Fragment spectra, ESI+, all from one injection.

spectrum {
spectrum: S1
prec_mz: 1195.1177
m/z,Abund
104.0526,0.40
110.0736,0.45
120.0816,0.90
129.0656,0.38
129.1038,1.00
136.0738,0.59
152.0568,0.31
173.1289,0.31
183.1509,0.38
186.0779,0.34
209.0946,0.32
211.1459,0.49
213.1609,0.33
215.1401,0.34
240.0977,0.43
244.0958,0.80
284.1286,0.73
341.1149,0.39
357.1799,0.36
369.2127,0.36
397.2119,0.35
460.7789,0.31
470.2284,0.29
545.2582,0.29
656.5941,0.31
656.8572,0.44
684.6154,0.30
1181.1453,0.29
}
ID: No confident match or formula. RT = 412 s

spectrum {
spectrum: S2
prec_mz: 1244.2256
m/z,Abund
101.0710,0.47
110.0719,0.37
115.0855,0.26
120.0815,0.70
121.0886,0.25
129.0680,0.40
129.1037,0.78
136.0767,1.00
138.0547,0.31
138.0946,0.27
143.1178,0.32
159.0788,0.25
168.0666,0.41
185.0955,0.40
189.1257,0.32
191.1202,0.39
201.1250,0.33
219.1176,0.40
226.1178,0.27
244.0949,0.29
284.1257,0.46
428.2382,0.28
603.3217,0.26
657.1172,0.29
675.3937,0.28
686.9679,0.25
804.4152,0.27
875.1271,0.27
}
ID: Fragments with one fitting formula: 115.0855 C5H11N2O+, 101.0710 C4H9N2O+. RT = 412 s

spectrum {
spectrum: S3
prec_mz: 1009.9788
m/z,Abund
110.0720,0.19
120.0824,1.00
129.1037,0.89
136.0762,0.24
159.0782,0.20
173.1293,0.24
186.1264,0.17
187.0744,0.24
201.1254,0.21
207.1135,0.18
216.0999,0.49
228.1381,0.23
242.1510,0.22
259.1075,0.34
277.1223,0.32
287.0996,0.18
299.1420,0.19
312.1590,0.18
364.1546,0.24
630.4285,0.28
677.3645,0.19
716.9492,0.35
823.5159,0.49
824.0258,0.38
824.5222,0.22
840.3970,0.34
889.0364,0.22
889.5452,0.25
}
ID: No annotation. RT = 413 s

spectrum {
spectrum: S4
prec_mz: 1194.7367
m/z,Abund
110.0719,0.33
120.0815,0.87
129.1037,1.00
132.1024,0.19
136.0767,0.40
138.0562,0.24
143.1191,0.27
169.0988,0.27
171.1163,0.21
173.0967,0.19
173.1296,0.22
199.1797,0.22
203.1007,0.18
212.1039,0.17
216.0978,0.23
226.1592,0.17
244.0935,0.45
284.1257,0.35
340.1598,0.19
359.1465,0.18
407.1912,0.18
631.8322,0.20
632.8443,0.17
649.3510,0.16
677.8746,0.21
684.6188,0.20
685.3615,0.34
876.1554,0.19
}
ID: Unassigned. RT = 413 s

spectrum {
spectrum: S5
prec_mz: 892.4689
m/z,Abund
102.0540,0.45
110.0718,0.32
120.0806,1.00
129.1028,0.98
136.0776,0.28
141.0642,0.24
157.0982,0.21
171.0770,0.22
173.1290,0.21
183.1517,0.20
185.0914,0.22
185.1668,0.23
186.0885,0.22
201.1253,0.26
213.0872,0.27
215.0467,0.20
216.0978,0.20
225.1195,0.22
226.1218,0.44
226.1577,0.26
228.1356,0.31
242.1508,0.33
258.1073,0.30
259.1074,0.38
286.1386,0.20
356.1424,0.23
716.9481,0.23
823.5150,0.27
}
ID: Fragments with one fitting formula: 102.0540 C4H8NO2+. RT = 415 s

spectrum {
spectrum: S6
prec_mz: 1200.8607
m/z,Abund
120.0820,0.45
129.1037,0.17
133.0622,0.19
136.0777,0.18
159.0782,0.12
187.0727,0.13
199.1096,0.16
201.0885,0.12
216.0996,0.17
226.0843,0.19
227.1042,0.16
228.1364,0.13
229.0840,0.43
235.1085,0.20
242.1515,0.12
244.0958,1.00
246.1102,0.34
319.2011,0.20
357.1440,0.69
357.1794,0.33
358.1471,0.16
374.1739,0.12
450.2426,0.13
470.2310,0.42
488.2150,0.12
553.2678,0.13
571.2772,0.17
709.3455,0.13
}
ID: No confident match or formula. RT = 416 s

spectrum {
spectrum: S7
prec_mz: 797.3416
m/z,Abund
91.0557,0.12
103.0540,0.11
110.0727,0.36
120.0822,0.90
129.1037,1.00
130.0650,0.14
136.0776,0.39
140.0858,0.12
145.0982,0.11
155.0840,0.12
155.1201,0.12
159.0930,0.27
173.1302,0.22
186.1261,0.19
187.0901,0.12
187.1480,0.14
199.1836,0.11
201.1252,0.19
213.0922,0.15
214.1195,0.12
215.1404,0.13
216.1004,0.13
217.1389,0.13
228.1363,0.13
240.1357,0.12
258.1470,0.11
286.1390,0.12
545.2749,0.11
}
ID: Unknown. RT = 417 s

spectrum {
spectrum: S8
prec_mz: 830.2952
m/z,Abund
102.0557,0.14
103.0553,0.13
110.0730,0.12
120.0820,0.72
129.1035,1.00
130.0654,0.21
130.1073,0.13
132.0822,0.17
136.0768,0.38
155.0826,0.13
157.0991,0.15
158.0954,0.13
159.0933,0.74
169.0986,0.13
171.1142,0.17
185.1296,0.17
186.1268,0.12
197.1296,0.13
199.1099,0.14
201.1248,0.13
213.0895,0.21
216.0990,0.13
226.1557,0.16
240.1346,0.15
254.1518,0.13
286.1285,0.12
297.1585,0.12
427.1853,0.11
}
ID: Fragments with one fitting formula: 102.0557 C4H8NO2+. RT = 420 s

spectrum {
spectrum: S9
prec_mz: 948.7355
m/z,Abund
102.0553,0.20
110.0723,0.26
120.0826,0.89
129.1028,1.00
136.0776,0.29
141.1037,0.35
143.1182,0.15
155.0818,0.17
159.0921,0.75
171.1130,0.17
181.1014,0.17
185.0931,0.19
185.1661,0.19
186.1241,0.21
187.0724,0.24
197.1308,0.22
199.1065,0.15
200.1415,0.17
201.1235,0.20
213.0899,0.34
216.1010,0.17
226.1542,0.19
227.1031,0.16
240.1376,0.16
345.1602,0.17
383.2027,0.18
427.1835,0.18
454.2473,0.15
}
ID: Fragments with one fitting formula: 141.1037 C7H13N2O+, 102.0553 C4H8NO2+. RT = 423 s

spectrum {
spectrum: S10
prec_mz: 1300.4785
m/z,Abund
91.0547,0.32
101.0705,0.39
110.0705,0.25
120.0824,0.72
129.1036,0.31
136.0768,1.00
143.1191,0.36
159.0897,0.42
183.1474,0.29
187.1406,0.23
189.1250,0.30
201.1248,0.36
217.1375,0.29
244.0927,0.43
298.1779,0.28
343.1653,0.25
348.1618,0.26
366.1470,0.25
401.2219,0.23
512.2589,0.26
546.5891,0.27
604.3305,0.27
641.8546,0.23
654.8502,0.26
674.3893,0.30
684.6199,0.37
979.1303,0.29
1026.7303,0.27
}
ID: Fragments with one fitting formula: 101.0705 C4H9N2O+. RT = 424 s

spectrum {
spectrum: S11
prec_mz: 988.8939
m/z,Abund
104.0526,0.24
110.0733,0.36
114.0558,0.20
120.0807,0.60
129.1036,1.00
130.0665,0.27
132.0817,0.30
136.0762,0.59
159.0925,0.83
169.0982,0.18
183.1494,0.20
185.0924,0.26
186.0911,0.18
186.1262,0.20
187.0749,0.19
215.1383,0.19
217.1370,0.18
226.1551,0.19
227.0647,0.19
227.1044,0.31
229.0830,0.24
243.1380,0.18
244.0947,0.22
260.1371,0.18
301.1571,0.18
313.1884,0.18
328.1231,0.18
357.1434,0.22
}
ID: Fragments with one fitting formula: 114.0558 C5H8NO2+. RT = 425 s

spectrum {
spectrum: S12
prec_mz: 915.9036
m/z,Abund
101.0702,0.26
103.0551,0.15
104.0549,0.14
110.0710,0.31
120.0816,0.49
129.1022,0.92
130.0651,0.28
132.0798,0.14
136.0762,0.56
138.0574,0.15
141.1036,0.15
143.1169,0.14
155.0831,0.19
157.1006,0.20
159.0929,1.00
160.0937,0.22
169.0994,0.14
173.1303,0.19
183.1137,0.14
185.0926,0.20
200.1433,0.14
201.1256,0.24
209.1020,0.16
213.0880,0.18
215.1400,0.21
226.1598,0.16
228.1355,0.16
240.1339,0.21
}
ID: Fragments with one fitting formula: 141.1036 C7H13N2O+, 101.0702 C4H9N2O+. RT = 425 s

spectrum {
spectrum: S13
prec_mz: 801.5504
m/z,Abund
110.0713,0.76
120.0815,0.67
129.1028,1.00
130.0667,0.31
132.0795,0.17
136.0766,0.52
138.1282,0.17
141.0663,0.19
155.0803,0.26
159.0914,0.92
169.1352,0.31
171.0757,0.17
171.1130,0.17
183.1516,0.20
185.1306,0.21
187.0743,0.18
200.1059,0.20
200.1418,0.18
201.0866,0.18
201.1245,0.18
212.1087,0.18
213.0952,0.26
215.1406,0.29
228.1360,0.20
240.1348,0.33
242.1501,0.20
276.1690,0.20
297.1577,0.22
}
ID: Fragments with one fitting formula: 169.1352 C9H17N2O+, 138.1282 C9H16N+. RT = 425 s

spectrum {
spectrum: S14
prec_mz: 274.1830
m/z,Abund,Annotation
93.0723,0.09,
96.0921,0.08,
99.0231,0.08,
100.0742,0.08,C5H10NO+ (C9H18OS lost)
101.0395,0.18,C8H5+ (C6H23NO2S lost)
104.9992,0.13,C3H5O2S+ (C11H23N lost)
109.0991,0.23,C8H13+ (C6H15NO2S lost)
116.0512,0.18,
143.0932,0.09,
152.9467,0.09,
158.9875,0.09,
163.0039,0.08,
170.1901,1.00,C11H24N+ (C3H4O2S lost)
170.9550,0.10,
171.1915,0.15,
178.1564,0.09,
179.1071,0.12,
182.1886,0.10,C12H24N+ (C2H4O2S lost)
190.9846,0.10,
194.1881,0.15,C13H24N+ (CH4O2S lost)
211.1511,0.10,C13H23S+ (CH5NO2 lost)
211.9857,0.12,
216.8006,0.10,
228.1781,0.53,C13H26NS+ (CH2O2 lost)
229.1794,0.12,
257.1527,0.21,
259.1601,0.11,
274.1823,0.21,C14H28NO2S+ precursor
}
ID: Likely formula C14H27NO2S ([M+H]+, ion C14H28NO2S+). This scan alone may not settle the call. RT = 428 s.
Candidates for C14H27NO2S [M+H]+, with the chance of each: 2-decyl-1,3-thiazolidine-4-carboxylic acid, CCCCCCCCCCC1NC(C(=O)O)CS1 10%; 2-(3-cyclooctylpropylamino)-3-sulfanylpropanoic acid, O=C(O)C(CS)NCCCC1CCCCCCC1 5%; none of these 85%

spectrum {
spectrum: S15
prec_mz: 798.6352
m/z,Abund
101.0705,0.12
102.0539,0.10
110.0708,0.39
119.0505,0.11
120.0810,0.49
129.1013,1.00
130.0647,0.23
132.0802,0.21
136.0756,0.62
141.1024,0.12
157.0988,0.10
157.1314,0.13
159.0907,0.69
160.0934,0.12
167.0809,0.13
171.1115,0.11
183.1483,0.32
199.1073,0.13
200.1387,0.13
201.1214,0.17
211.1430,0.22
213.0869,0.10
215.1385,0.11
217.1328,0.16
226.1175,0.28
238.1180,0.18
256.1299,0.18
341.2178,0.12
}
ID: Fragments with one fitting formula: 102.0539 C4H8NO2+, 101.0705 C4H9N2O+. RT = 432 s

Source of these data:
Sample origin: Homo sapiens
Mass spectrometer: maXis
Method: aqueous extract, maXis
Material: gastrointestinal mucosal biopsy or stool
Title: Human dataset
